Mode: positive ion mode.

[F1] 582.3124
155.0702:100 477.2328:35[C22H37O11+] 173.0808:33 217.1070:31[C10H17O5+] 433.2066:22[C20H33O10+] 261.1332:17[C12H21O6+] 111.0443:14[C6H7O2+] 389.1803:12[C18H29O9+] 478.2357:11 156.0737:10 89.0601:8[C4H9O2+] 83.0498:6[C5H7O+] 137.0598:6[C8H9O2+] 434.2084:5 113.0598:5[C6H9O2+] 103.0757:5[C5H11O2+] 149.0709:4 114.0915:4 199.0968:4[C10H15O4+] 174.0847:4 129.0546:4 158.1174:4 262.1361:4 218.1102:4 193.0971:4 521.2631:3 133.0860:3 390.1824:3
ID: Best ion formula, uncertain: C26H48NO13+. RT 4.5 min.

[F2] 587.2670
587.2670:100[C26H44NaO13+ precursor] 103.0757:58[C5H11O2+] 89.0602:51[C4H9O2+] 219.0761:40 133.0859:31[C6H13O3+] 233.0917:31 147.1014:26[C7H15O3+] 149.0708:18 339.1549:17 107.0705:17[C4H11O3+] 237.0867:12 281.1127:12 193.0607:11 155.0701:9 175.0500:9 193.0973:9 123.0917:9 87.0446:8[C4H7O2+] 177.1120:7[C8H17O4+] 189.1020:4 158.1176:4 299.1228:4 114.0917:4 277.1186:4 173.0811:3 217.1069:3 111.0445:3[C6H7O2+] 117.0924:3[C6H13O2+]
ID: Best ion formula, uncertain: C26H44NaO13+. This ion alone may not settle the call. RT 4.5 min.

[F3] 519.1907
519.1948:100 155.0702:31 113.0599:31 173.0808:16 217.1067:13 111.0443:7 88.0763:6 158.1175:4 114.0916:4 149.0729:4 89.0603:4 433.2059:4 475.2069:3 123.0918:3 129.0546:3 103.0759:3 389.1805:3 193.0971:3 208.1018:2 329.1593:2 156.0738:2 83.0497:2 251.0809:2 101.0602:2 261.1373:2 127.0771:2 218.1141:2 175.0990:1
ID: By mass alone: 127.0771 C7H11O2+, 89.0603 C4H9O2+, 88.0763 C4H10NO+. RT 4.5 min.

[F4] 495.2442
155.0701:100 173.0807:44 217.1068:43[C10H17O5+] 280.1062:23 261.1329:22[C12H21O6+] 111.0443:19[C6H7O2+] 389.1801:17[C18H29O9+] 433.2063:14[C20H33O10+] 477.2325:11[C22H37O11+] 156.0735:11 219.0762:11 129.0546:7[C6H9O3+] 83.0496:7[C5H7O+] 218.1102:5 434.2094:5 89.0601:5[C4H9O2+] 174.0840:5 478.2358:4 390.1833:4 127.0755:4 199.0966:4 262.1365:4 101.0600:3 181.0621:3 345.1537:3 281.1111:3 273.0638:3 251.0799:2
ID: Best ion formula, uncertain: C22H39O12+. This ion alone may not settle the call. RT 4.5 min.

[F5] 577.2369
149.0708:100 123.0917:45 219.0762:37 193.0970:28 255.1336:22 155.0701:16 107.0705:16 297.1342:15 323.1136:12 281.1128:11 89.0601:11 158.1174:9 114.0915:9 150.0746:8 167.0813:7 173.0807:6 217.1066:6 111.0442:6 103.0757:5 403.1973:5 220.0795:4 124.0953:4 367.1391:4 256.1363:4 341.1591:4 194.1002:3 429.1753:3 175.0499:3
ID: By mass alone: 107.0705 C4H11O3+, 89.0601 C4H9O2+. RT 4.5 min.

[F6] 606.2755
155.0701:100 113.0599:88[C6H9O2+] 149.0708:74 233.0917:62 219.0761:57 123.0918:42 217.1067:34 173.0807:28 281.1125:28 107.0705:27[C4H11O3+] 339.1546:27 433.2065:25 89.0602:22[C4H9O2+] 111.0442:22[C6H7O2+] 237.0866:18 193.0605:17 415.2074:16 193.0970:16 299.1229:14 207.1125:13 175.0499:13 150.0743:12 189.1022:12 167.0813:11 234.0951:10 309.1442:10 261.1333:10 103.0756:10[C5H11O2+]
ID: Best ion formula, uncertain: C25H45NNaO14+. This ion alone may not settle the call. RT 4.6 min.

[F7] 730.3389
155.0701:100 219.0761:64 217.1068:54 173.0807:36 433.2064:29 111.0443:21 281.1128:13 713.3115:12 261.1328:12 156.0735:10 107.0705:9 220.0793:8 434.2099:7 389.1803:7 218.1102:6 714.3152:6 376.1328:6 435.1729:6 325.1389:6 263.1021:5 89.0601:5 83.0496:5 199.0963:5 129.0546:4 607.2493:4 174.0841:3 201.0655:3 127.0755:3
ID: Neutral losses: NH3 to 713.3115. By mass alone: 107.0705 C4H11O3+, 89.0601 C4H9O2+. RT 4.6 min.

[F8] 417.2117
155.0701:100 173.0807:82 217.1068:52[C10H17O5+] 111.0443:48[C6H7O2+] 417.2113:33[C20H33O9+ precursor] 345.1540:20[C16H25O8+] 129.0546:18[C6H9O3+] 101.0600:12[C5H9O2+] 83.0496:12[C5H7O+] 156.0735:10 174.0841:8 218.1102:7 227.1276:7[C12H19O4+] 183.1013:6[C10H15O3+] 127.0754:5[C7H11O2+] 346.1573:4 199.0963:4[C10H15O4+] 147.0651:4 373.1851:4 112.0475:3 113.0598:2
ID: C20H33O9+; most likely C20H32O9 as [M+H]+. No structure assigned. RT 4.6 min.
Chance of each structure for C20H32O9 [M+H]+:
O=C1CCCCC(=O)OCCOCCOC(=O)CCCCC(=O)OCCCCO1 (in silico): 0.12
CC1CCOC(=O)CCCCC(=O)OCCOCCOC(=O)CCCCC(=O)O1 (in silico): 0.03
not listed: 0.85

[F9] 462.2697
417.2114:100[C20H33O9+] 155.0700:100 173.0807:60 217.1066:56[C10H17O5+] 462.2658:38[C22H40NO9+ precursor] 111.0442:37[C6H7O2+] 123.0932:31 149.0709:29 193.0974:24 103.0757:21[C5H11O2+] 345.1532:19[C16H25O8+] 114.0916:17 129.0546:16[C6H9O3+] 89.0610:16[C4H9O2+] 219.0772:14 433.2142:12 175.0890:11 158.1196:9[C8H16NO2+] 133.0870:9[C6H13O3+] 123.0822:9[C8H11O+] 381.1224:7 101.0606:7[C5H9O2+] 83.0499:6[C5H7O+] 417.1597:4 261.1357:4[C12H21O6+] 418.2215:4 107.0714:4[C4H11O3+] 127.0765:4[C7H11O2+]
ID: Best ion formula, uncertain: C22H40NO9+. The call may need more than this one scan. RT 4.6 min.

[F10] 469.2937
396.2024:100[C21H26N5O3+] 100.0760:83[C5H10NO+] 352.2126:65[C20H26N5O+] 323.1134:54 222.1598:54[C12H20N3O+] 149.0708:49[C8H9N2O+] 397.2052:30 248.1388:25[C13H18N3O2+] 155.0703:21 353.2153:19 230.1287:18[C13H16N3O+] 175.0500:16[C9H7N2O2+] 123.0917:15[C7H11N2+] 111.0444:13[C6H7O2+] 324.1158:12 173.0806:12 114.0914:12[C6H12NO+] 103.0757:11[C5H11O2+] 75.1003:11 167.1201:10[C9H15N2O+] 193.0974:10[C10H13N2O2+] 217.1069:10 223.1664:9[C10H19N6+] 89.0603:7 219.0762:7[C11H11N2O3+] 101.0805:6 158.1175:6[C8H16NO2+] 175.0865:6[C10H11N2O+]
ID: C25H37N6O3+; most likely C25H36N6O3 as [M+H]+. No structure assigned. RT 4.6 min.

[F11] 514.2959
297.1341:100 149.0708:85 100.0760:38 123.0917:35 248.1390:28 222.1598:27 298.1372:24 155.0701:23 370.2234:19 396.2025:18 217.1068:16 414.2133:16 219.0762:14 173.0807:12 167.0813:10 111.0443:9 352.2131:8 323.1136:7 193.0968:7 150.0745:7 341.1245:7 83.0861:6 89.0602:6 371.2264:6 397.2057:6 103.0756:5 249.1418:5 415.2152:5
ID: By mass alone: 89.0602 C4H9O2+, 83.0861 C6H11+. RT 4.6 min.

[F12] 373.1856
173.0807:100 155.0701:52 373.1854:25[C18H29O8+ precursor] 111.0443:24[C6H7O2+] 129.0547:18[C6H9O3+] 101.0600:11[C5H9O2+] 174.0841:9 83.0497:7[C5H7O+] 147.0650:6[C6H11O4+] 245.1377:5[C12H21O5+] 156.0734:5 227.1275:5[C12H19O4+] 149.0710:3 127.0753:3 183.1019:3 113.0599:2
ID: C18H29O8+; most likely C18H28O8 as [M+H]+. No structure assigned. RT 4.6 min.
Chance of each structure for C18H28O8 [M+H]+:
O=C1CCCCC(=O)OCCOC(=O)CCCCC(=O)OCCCCO1 (in silico): 0.12
O=C1CCCCC(=O)OCCCCOC(=O)CCC(=O)OCCCCO1 (in silico): 0.03
not listed: 0.85

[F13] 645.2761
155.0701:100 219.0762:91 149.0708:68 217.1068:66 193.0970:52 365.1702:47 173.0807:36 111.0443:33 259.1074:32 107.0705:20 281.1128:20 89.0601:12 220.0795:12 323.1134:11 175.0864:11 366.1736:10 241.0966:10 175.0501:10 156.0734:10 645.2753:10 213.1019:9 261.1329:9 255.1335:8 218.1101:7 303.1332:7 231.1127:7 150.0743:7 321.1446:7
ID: By mass alone: 107.0705 C4H11O3+, 89.0601 C4H9O2+. RT 4.7 min.

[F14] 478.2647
155.0701:100 433.2065:69[C20H33O10+] 103.0757:43[C5H11O2+] 173.0807:33 389.1803:23[C18H29O9+] 89.0602:20[C4H9O2+] 227.0219:20 217.1070:20[C10H17O5+] 111.0442:16[C6H7O2+] 478.2659:12[C22H40NO10+ precursor] 229.0011:11 140.0302:11 133.0858:11[C6H13O3+] 156.0735:8 147.1035:8[C7H15O3+] 149.0708:7 417.2126:6[C20H33O9+] 434.2088:6 83.0497:5[C5H7O+] 129.0548:5[C6H9O3+] 114.0916:5 87.0454:5[C4H7O2+] 390.1848:5 253.0419:5 101.0612:5[C5H9O2+] 345.1598:4 123.0932:4 261.1372:4
ID: C22H40NO10+; most likely C22H36O10 as [M+NH4]+. No structure assigned. A better scan would help confirm this. RT 4.7 min.

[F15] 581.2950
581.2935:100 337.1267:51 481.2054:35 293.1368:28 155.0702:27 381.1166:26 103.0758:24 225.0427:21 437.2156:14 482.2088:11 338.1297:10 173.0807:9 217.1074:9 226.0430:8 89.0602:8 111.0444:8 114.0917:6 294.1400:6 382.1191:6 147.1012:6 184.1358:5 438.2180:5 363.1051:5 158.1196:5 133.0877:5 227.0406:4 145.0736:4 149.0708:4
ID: By mass alone: 158.1196 C8H16NO2+, 89.0602 C4H9O2+. RT 4.7 min.

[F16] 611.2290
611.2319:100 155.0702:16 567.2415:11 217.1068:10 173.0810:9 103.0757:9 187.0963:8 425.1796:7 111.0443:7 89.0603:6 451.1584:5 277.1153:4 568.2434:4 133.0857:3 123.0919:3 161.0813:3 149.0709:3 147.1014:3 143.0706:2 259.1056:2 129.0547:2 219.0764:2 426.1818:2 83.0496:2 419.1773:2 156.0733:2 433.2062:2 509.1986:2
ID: Neutral losses: CO2 to 567.2415. By mass alone: 89.0603 C4H9O2+. Ranked ion formulas (unconfirmed): C24H39N2O16+ 0.20. RT 4.7 min.

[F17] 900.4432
155.0701:100 217.1068:46[C10H17O5+] 173.0807:45 433.2063:29 111.0442:17[C6H7O2+] 389.1799:12 649.3059:10[C30H49O15+] 261.1328:9[C12H21O6+] 156.0735:8 434.2095:7 129.0546:5[C6H9O3+] 83.0496:5[C5H7O+] 218.1101:4 199.0963:4 174.0840:4 650.3088:4 865.4059:4 345.1537:3 605.2803:3 127.0754:3 101.0600:2 390.1831:2 866.4078:2 477.2321:2
ID: C40H70NO21+; most likely C40H66O21 as [M+NH4]+. No structure assigned. RT 4.7 min.

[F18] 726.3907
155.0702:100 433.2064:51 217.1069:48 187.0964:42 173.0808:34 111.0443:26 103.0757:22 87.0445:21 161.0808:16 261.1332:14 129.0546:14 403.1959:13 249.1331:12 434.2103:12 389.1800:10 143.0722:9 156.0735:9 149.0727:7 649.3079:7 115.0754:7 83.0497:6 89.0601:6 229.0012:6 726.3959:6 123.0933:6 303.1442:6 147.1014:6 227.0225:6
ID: By mass alone: 123.0933 C7H11N2+, 89.0601 C4H9O2+, 87.0445 C4H7O2+. RT 4.7 min.

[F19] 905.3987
905.3973:100[C40H66NaO21+ precursor] 155.0702:3 217.1066:1 473.1989:1 173.0807:1 149.0709:1 671.2891:1 601.2456:1 777.3436:1 219.0800:1 103.0767:1[C5H11O2+] 543.2526:1[C28H40NaO9+] 689.3131:1[C25H53O21+] 759.3561:1 817.3606:1 259.1112:1 111.0456:1[C6H7O2+]
ID: C40H66NaO21+; most likely C40H66O21 as [M+Na]+. No structure assigned. This ion alone may not settle the call. RT 4.7 min.

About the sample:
Species: Homo sapiens
Mass spectrometer: Q Exactive
Preparation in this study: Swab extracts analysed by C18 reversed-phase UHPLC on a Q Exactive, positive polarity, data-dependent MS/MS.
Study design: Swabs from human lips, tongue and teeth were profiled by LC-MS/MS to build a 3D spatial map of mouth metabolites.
Method: C18 RP-UHPLC, Q Exactive, positive mode
Material: mouth swab
Dataset: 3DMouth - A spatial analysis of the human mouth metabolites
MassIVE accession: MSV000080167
